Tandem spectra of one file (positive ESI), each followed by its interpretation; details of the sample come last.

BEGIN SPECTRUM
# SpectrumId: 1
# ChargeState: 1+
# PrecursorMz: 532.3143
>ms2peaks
60.081 ... 16 <C3H10N+> / 69.070 ... 4 <C5H9+> / 83.086 ... 10 <C6H11+> / 85.029 ... 98 <C4H5O2+> / 95.086 ... 5 <C7H11+>
97.101 ... 15 <C7H13+> / 130.050 ... 5 <C5H8NO3+> / 144.102 ... 4 <C7H14NO2+> / 177.164 ... 6 <C13H21+> / 195.174 ... 6 <C13H23O+>
297.206 ... 18 <C17H29O4+> / 356.280 ... 100 <C20H38NO4+> / 357.283 ... 7 / 532.313 ... 24 <C26H46NO10+ precursor>
END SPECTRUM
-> Tentative composition C26H46NO10+. (p = 0.74). RT = 4.2 min

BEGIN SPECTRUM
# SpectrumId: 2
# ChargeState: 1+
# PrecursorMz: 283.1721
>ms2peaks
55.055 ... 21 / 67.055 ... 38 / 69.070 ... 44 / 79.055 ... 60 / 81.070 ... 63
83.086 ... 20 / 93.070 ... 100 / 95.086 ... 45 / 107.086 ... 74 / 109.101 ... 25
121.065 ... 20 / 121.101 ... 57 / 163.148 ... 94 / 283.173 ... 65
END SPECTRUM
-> Tentative formulas, best first: C16H27O2S+, score 0.64. Assuming C16H27O2S+: fragment formulas: 163.148 C12H19+, 121.101 C9H13+, 121.065 C8H9O+, 109.101 C8H13+, 107.086 C8H11+, 95.086 C7H11+, 93.070 C7H9+, 83.086 C6H11+, 81.070 C6H9+, 79.055 C6H7+, 69.070 C5H9+, 67.055 C5H7+, 55.055 C4H7+. RT = 4.3 min

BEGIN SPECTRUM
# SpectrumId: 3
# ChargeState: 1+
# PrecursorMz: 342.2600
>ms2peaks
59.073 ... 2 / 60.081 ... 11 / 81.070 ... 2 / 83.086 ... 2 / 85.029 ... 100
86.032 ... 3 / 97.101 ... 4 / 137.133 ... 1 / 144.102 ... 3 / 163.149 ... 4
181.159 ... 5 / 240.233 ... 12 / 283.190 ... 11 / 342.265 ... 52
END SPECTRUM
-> By mass alone: 85.029 C4H5O2+, 60.081 C3H10N+. Possible markers: 85.029 (the acylcarnitine marker). RT = 4.3 min

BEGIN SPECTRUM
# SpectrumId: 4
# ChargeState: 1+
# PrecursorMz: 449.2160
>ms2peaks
79.055 ... 3 / 92.026 ... 3 / 95.049 ... 9 <C6H7O+> / 125.060 ... 34 <C7H9O2+> / 135.055 ... 100 <C7H7N2O+>
136.059 ... 4 / 145.102 ... 2 / 148.074 ... 6 <C7H11NNaO+> / 255.211 ... 2 / 306.121 ... 3
309.258 ... 2 / 315.168 ... 2 / 324.131 ... 4 <C16H19N3NaO3+> / 449.212 ... 17 <C23H30N4NaO4+ precursor>
END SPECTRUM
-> Tentative composition C23H30N4NaO4+. This ion alone may not settle the call. (p = 0.72). RT = 4.3 min

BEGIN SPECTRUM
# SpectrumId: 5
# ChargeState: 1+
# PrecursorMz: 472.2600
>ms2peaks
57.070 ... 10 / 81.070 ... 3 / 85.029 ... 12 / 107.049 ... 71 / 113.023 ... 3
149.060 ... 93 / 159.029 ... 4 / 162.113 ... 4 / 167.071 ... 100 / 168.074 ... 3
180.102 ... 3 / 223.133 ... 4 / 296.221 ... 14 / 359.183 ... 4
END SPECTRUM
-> By mass alone: 107.049 C7H7O+, 85.029 C4H5O2+, 57.070 C4H9+. RT = 4.3 min

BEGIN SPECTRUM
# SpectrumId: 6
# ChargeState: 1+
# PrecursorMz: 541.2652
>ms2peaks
57.070 ... 17 <C4H9+> / 69.070 ... 32 <C5H9+> / 81.070 ... 61 <C6H9+> / 99.081 ... 85 <C6H11O+> / 141.018 ... 18 <C6H5O4+>
205.086 ... 34 <C12H13O3+> / 207.102 ... 19 <C12H15O3+> / 217.086 ... 26 <C13H13O3+> / 223.097 ... 99 <C12H15O4+> / 235.097 ... 34 <C13H15O4+>
273.149 ... 20 <C17H21O3+> / 279.159 ... 33 <C16H23O4+> / 291.159 ... 100 <C17H23O4+> / 347.222 ... 44 <C21H31O4+>
END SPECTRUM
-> Tentative composition C27H41O11+. (p = 0.74). RT = 4.4 min

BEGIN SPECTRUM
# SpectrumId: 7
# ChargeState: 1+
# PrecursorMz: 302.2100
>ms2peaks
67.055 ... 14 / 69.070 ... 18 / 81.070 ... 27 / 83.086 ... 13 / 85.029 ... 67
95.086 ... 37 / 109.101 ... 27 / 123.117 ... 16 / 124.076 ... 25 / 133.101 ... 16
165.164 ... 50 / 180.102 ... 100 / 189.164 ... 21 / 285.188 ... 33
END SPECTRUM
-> By mass alone: 165.164 C12H21+, 133.101 C10H13+, 124.076 C7H10NO+, 123.117 C9H15+, 109.101 C8H13+, 95.086 C7H11+, 85.029 C4H5O2+, 83.086 C6H11+, 81.070 C6H9+, 69.070 C5H9+, 67.055 C5H7+. RT = 4.5 min

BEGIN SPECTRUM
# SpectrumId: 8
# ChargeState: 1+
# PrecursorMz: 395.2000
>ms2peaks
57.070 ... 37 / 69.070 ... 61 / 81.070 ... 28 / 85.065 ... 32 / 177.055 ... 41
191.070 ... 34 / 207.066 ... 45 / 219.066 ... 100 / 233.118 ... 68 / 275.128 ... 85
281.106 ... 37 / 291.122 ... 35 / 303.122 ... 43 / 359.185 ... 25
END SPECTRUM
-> By mass alone: 81.070 C6H9+, 69.070 C5H9+, 57.070 C4H9+. Tentative formulas, best first: C20H31N2O4S+, score 0.10. RT = 4.6 min

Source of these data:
Species: Homo sapiens
Acquired on: Q Exactive
Method: C18 positive ESI, Q Exactive
Extract: methanol
Clinical group: healthy
Material: urine
Data set: Amerindians UrbanizationGradient
Repository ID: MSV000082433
